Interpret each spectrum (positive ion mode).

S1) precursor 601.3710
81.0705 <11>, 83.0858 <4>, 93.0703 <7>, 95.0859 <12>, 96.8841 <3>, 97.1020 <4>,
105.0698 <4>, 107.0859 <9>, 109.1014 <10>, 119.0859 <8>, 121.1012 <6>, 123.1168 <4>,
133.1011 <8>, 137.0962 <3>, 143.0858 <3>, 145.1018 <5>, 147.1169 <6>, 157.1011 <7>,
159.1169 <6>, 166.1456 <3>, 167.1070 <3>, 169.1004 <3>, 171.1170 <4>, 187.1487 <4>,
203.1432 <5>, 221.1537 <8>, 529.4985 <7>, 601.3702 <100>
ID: Small ions: 171.1170 C13H15+, 159.1169 C12H15+, 157.1011 C12H13+, 147.1169 C11H15+, 145.1018 C11H13+, 143.0858 C11H11+, 137.0962 C9H13O+, 133.1011 C10H13+, 123.1168 C9H15+, 119.0859 C9H11+, 109.1014 C8H13+, 107.0859 C8H11+, 105.0698 C8H9+, 97.1020 C7H13+, 95.0859 C7H11+, 93.0703 C7H9+, 83.0858 C6H11+, 81.0705 C6H9+. Ranked ion formulas (unconfirmed): C28H58O11P+ (95% of fragment height); C33H54NaO8+ (95% of fragment height); C39H53O3S+ (95% of fragment height). It comes off at 7.7 min.

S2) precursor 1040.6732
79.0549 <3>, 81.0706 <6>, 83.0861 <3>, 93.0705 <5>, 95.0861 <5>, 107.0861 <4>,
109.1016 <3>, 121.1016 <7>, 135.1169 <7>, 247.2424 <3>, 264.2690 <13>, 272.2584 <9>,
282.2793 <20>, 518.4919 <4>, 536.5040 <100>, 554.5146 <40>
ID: C52H98NO19+; most likely C52H97NO19 as [M+H]+. No structure assigned. Some main peaks are unassigned, so the spectrum may be mixed. It comes off at 7.9 min.

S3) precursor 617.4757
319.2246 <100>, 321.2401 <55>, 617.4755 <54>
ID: Best ion formula, uncertain: C36H66NaO6+. It comes off at 7.9 min.
Peak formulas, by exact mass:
  617.4755 precursor
  321.2401 C18H34NaO3+
  319.2246 C18H32NaO3+

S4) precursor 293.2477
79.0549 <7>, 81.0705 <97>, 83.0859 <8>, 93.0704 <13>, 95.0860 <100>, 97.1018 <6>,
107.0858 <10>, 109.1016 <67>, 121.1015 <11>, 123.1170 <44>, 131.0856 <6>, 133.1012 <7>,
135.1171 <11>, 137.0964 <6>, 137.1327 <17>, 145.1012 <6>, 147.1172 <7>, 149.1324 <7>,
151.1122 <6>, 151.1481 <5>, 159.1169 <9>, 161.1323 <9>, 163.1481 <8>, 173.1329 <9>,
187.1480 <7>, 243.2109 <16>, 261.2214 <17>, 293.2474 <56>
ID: Tentatively the lipid FA 18:3 methyl ester (C19H32O2, [M+H]+). It comes off at 8.0 min.
Peak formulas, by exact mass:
  293.2474 precursor
  261.2214 C18H29O+ loss of CH4O
  243.2109 C18H27+ loss of CH6O2
  163.1481 C12H19+ loss of C7H14O2
  161.1323 C12H17+ loss of C7H16O2
  159.1169 C12H15+ loss of C7H18O2
  151.1481 C11H19+ loss of C8H14O2
  151.1122 C10H15O+ loss of C9H18O
  149.1324 C11H17+ loss of C8H16O2
  147.1172 C11H15+ loss of C8H18O2
  145.1012 C11H13+ loss of C8H20O2
  137.1327 C10H17+ loss of C9H16O2
  137.0964 C9H13O+ loss of C10H20O
  135.1171 C10H15+ loss of C9H18O2
  133.1012 C10H13+ loss of C9H20O2
  131.0856 C10H11+ loss of C9H22O2
  123.1170 C9H15+ loss of C10H18O2
  109.1016 C8H13+ loss of C11H20O2
  107.0858 C8H11+ loss of C11H22O2
  97.1018 C7H13+ loss of C12H20O2
  95.0860 C7H11+ loss of C12H22O2
  93.0704 C7H9+
  83.0859 C6H11+
  81.0705 C6H9+
  79.0549 C6H7+

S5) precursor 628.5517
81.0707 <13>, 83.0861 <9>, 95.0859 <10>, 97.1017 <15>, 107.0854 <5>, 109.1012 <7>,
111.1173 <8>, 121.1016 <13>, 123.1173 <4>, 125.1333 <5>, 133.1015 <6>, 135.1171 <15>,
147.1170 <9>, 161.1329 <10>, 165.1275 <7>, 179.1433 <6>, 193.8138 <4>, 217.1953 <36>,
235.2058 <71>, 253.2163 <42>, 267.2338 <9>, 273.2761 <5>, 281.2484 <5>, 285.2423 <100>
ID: Best ion formula, uncertain: C37H74NO6+. It comes off at 8.2 min.
Peak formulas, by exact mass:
  285.2423 C17H33O3+
  281.2484 C18H33O2+
  253.2163 C16H29O2+
  235.2058 C16H27O+
  217.1953 C16H25+
  179.1433 C12H19O+
  165.1275 C11H17O+
  161.1329 C12H17+
  147.1170 C11H15+
  135.1171 C10H15+
  133.1015 C10H13+
  125.1333 C9H17+
  123.1173 C9H15+
  111.1173 C8H15+
  109.1012 C8H13+
  107.0854 C8H11+
  97.1017 C7H13+
  95.0859 C7H11+
  83.0861 C6H11+
  81.0707 C6H9+

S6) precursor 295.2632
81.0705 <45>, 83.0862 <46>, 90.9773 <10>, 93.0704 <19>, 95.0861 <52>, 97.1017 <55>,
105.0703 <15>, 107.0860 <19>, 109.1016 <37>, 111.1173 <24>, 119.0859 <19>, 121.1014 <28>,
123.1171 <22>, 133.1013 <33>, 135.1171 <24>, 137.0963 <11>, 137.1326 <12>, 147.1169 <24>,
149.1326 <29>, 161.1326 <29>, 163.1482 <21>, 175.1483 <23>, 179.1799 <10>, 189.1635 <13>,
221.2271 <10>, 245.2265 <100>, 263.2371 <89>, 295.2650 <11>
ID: C19H35O2+; most likely C19H34O2 as [M+H]+. No structure assigned. It comes off at 8.2 min.
Peak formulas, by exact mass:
  295.2650 precursor
  263.2371 C18H31O+ loss of CH4O
  245.2265 C18H29+ loss of CH6O2
  221.2271 C16H29+ loss of C3H6O2
  179.1799 C13H23+ loss of C6H12O2
  163.1482 C12H19+ loss of C7H16O2
  161.1326 C12H17+ loss of C7H18O2
  149.1326 C11H17+ loss of C8H18O2
  147.1169 C11H15+ loss of C8H20O2
  137.1326 C10H17+ loss of C9H18O2
  137.0963 C9H13O+ loss of C10H22O
  135.1171 C10H15+ loss of C9H20O2
  133.1013 C10H13+ loss of C9H22O2
  123.1171 C9H15+ loss of C10H20O2
  119.0859 C9H11+ loss of C10H24O2
  111.1173 C8H15+ loss of C11H20O2
  109.1016 C8H13+ loss of C11H22O2
  107.0860 C8H11+ loss of C11H24O2
  105.0703 C8H9+ loss of C11H26O2
  97.1017 C7H13+ loss of C12H22O2
  95.0861 C7H11+
  93.0704 C7H9+
  83.0862 C6H11+
  81.0705 C6H9+

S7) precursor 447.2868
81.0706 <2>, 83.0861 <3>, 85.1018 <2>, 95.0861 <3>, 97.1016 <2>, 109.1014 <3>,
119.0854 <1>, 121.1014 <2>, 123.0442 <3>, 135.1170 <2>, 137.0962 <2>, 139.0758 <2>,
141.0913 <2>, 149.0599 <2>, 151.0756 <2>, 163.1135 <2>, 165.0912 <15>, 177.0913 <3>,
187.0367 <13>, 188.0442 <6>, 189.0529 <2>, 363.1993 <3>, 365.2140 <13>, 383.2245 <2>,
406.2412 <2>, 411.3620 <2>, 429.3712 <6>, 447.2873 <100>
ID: C28H40NaO3+; most likely C28H40O3 as [M+Na]+. No structure assigned. This ion alone may not settle the call. It comes off at 8.3 min.
Peak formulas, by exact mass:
  447.2873 precursor
  189.0529 C9H10NaO3+
  188.0442 C9H9NaO3+•
  187.0367 C9H8NaO3+
  177.0913 C11H13O2+
  165.0912 C10H13O2+
  151.0756 C9H11O2+
  149.0599 C9H9O2+
  141.0913 C8H13O2+
  139.0758 C8H11O2+
  137.0962 C9H13O+
  135.1170 C10H15+
  123.0442 C7H7O2+
  119.0854 C9H11+
  109.1014 C8H13+
  97.1016 C7H13+
  95.0861 C7H11+
  85.1018 C6H13+
  83.0861 C6H11+
  81.0706 C6H9+

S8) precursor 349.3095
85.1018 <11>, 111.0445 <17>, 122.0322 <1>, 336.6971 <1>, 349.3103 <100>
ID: Best ion formula, uncertain: C23H41O2+. It comes off at 8.3 min.
Peak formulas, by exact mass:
  349.3103 precursor
  111.0445 C6H7O2+
  85.1018 C6H13+
Ranked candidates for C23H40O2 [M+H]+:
  4-heptadecoxyphenol, CCCCCCCCCCCCCCCCCOc1ccc(O)cc1: 33%
  5-Heptadecylresorcinol, CCCCCCCCCCCCCCCCCc1cc(O)cc(O)c1: 5%
  something else: 62%

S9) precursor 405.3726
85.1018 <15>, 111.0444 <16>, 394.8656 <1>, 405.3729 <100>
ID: C27H49O2+; most likely C27H48O2 as [M+H]+. No structure assigned. It comes off at 9.0 min.
Peak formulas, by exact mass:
  405.3729 precursor
  111.0444 C6H7O2+
  85.1018 C6H13+
Ranked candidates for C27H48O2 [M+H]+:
  4-henicosoxyphenol, CCCCCCCCCCCCCCCCCCCCCOc1ccc(O)cc1: 36%
  3-henicosoxyphenol, CCCCCCCCCCCCCCCCCCCCCOc1cccc(O)c1: 10%
  3-ethoxy-5-nonadecylphenol, CCCCCCCCCCCCCCCCCCCc1cc(O)cc(OCC)c1: 4%
  something else: 50%

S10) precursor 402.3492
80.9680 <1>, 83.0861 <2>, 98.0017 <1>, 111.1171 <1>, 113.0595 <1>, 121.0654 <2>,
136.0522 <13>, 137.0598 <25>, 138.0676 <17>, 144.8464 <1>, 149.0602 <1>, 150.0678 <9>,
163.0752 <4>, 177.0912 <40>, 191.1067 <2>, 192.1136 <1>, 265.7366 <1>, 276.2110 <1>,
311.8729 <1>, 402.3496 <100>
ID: Small ions: 83.0861 C6H11+. Ranked ion formulas (unconfirmed): C23H49NO2P+ (77% of fragment height). It comes off at 9.0 min.

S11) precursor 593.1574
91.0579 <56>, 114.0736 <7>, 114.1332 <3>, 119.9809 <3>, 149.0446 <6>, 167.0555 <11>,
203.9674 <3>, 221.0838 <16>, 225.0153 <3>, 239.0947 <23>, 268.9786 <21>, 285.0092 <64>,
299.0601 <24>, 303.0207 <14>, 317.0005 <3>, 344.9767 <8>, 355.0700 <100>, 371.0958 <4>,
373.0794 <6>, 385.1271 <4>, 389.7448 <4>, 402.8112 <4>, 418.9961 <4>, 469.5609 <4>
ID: Likely siloxane background ion. It comes off at 10.2 min.

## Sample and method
Organism: Mus musculus
Instrument: Q Exactive
Run details: time: day 0; extract: methanol-water (4:1); treatment: iron-supplemented diet (0.6% Fe); health: healthy; material: feces; method: C18 reverse phase, ESI positive, Q Exactive, microflow
Data set: 09182020 Mouse diet study microflow
